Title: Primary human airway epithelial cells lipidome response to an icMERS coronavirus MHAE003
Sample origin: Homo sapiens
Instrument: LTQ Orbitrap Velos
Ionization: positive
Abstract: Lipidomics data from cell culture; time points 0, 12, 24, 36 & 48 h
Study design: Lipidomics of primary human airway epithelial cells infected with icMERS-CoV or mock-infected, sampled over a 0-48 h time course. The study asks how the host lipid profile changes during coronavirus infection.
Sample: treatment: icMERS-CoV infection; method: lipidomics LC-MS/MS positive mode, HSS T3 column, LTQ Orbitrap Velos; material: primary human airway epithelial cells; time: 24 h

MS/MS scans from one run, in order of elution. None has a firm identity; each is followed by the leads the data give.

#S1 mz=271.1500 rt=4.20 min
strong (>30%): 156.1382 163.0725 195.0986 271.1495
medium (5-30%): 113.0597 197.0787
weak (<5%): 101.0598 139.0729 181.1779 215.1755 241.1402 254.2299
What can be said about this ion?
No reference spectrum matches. No confident formula.

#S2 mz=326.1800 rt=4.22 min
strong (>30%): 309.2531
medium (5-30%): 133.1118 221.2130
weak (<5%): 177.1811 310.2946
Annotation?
Ion formula C13H28NO8+; adduct and structure open. This scan alone may not settle the call. Much of the strong signal is not assigned to this ion.

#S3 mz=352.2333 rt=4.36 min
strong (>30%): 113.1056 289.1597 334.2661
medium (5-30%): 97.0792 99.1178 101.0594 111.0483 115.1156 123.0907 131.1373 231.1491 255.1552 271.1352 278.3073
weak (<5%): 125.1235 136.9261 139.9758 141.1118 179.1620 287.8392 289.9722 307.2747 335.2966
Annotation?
Ion formula C16H34NO7+; adduct and structure open. This scan alone may not settle the call. Much of the strong signal is not assigned to this ion.

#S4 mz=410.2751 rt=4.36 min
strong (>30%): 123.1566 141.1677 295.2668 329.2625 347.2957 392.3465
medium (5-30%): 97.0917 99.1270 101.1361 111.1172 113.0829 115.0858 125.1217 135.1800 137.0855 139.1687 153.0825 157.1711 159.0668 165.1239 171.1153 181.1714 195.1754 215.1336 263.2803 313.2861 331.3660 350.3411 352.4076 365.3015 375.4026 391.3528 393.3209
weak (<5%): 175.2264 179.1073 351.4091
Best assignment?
Best ion formula, uncertain: C19H40NO8+. This scan alone may not settle the call. Much of the strong signal is not assigned to this ion.

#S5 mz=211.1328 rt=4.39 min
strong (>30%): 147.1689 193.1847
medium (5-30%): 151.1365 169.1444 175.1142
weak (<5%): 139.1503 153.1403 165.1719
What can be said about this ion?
Ion formula C12H19O3+; adduct and structure open. This scan alone may not settle the call. Much of the strong signal is not assigned to this ion.

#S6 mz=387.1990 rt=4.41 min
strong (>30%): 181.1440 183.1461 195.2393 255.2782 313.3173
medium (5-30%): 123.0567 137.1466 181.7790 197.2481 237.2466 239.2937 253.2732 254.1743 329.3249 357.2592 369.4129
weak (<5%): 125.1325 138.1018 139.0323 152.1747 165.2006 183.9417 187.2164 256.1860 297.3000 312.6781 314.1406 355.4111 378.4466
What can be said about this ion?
Best ion formula, uncertain: C17H32NaO8+. This scan alone may not settle the call. Much of the strong signal is not assigned to this ion.

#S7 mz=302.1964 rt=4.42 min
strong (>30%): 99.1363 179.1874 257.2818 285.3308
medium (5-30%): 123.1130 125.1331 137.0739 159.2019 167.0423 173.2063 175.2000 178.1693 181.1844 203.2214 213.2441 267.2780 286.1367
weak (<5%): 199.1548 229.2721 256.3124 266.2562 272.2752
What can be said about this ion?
Best ion formula, uncertain: C15H28NO5+. This scan alone may not settle the call. Much of the strong signal is not assigned to this ion.

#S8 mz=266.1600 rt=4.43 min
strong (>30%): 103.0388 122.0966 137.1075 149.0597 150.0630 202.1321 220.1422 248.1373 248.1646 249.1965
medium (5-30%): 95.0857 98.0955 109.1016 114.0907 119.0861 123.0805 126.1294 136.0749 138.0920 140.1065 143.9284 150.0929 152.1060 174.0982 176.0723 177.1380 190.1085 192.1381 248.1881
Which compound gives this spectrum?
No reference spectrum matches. No confident formula. Low-mass fragments fit 137.1075 C8H13N2+, 103.0388 C4H7O3+, 98.0955 C6H12N+.

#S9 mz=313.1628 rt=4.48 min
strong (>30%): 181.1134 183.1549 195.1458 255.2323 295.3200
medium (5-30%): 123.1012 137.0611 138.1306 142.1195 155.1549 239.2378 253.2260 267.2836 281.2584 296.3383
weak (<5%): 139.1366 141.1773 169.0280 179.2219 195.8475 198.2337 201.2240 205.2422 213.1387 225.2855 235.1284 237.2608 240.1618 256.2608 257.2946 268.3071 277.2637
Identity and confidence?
Best ion formula, uncertain: C14H26NaO6+. This scan alone may not settle the call. Much of the strong signal is not assigned to this ion.

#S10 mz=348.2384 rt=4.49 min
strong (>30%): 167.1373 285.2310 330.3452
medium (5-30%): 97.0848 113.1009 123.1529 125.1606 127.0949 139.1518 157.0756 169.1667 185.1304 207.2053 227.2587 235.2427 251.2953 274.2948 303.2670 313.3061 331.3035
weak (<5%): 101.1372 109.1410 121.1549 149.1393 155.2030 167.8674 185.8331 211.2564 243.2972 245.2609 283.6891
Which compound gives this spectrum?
Best ion formula, uncertain: C17H34NO6+. This scan alone may not settle the call. Much of the strong signal is not assigned to this ion.

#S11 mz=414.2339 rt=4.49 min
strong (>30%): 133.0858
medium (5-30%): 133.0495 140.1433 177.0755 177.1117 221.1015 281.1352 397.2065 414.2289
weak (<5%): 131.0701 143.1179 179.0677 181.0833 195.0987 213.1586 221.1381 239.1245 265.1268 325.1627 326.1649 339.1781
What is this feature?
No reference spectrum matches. No confident formula. Low-mass fragments fit 140.1433 C9H18N+.

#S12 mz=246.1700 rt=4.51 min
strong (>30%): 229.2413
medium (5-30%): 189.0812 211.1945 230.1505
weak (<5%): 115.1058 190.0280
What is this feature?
Best ion formula, uncertain: C12H24NO4+. Much of the strong signal is not assigned to this ion.

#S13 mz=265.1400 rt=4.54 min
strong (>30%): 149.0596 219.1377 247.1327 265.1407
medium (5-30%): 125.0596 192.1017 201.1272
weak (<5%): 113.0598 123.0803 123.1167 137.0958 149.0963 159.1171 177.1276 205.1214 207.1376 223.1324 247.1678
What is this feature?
Best ion formula, uncertain: C10H21N2O6+. This spectrum alone may not be enough to confirm it.

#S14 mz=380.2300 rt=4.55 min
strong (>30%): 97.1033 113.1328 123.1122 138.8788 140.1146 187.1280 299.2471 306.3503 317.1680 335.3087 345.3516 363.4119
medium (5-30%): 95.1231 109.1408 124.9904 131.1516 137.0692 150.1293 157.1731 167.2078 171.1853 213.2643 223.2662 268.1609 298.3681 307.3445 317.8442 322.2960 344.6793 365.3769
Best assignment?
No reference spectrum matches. No confident formula. Low-mass fragments fit 171.1853 C10H23N2+, 113.1328 C8H17+.

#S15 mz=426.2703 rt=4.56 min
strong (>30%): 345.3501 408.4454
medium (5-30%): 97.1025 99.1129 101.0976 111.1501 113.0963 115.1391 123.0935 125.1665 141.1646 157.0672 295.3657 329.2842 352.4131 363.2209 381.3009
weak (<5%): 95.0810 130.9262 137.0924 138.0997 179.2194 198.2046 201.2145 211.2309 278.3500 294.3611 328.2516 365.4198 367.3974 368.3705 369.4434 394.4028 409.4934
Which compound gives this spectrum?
Best ion formula, uncertain: C19H40NO9+. This scan alone may not settle the call. Much of the strong signal is not assigned to this ion.

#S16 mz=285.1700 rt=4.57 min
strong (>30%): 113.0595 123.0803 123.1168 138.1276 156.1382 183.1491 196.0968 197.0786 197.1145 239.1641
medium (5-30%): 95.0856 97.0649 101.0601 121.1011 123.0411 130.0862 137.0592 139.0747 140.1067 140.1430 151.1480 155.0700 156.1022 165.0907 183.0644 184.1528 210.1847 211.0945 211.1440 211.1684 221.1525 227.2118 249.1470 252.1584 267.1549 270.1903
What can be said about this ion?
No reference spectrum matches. No confident formula. Losses from the precursor: CH2O2 to 239.1641, C6H10O5 to 123.1168. Low-mass fragments fit 151.1480 C11H19+, 140.1430 C9H18N+, 138.1276 C9H16N+, 123.1168 C9H15+, 121.1011 C9H13+, 101.0601 C5H9O2+, 95.0856 C7H11+.
